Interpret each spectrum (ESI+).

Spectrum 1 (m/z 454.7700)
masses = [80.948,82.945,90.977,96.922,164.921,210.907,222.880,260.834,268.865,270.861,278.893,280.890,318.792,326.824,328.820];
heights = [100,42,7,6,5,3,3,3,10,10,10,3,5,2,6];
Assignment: Likely inorganic or metal-containing ion. Estimated probability 0.80. Elutes at 16 s.

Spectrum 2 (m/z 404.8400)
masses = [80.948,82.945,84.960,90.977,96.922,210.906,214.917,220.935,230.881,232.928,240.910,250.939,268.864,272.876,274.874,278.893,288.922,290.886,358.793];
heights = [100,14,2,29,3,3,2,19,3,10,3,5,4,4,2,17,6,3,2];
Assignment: Likely inorganic or metal-containing ion. Estimated probability 0.65. Elutes at 18 s.

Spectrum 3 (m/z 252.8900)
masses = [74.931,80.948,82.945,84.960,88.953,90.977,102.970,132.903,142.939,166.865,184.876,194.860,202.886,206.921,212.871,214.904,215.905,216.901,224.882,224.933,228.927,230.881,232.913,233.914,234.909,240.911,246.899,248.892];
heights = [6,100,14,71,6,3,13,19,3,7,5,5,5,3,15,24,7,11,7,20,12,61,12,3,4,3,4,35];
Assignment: Likely inorganic or metal-containing ion. Estimated probability 0.65. Elutes at 18 s.

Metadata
Source given for the study: environmental samples
Instrument: Q Exactive
Preparation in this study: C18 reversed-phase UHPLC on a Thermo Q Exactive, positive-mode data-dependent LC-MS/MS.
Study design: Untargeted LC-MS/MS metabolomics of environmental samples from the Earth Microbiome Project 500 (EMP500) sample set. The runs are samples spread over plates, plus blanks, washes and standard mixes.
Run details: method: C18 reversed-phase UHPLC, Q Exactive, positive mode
Dataset: EMP 500 Metabolomics
Keywords: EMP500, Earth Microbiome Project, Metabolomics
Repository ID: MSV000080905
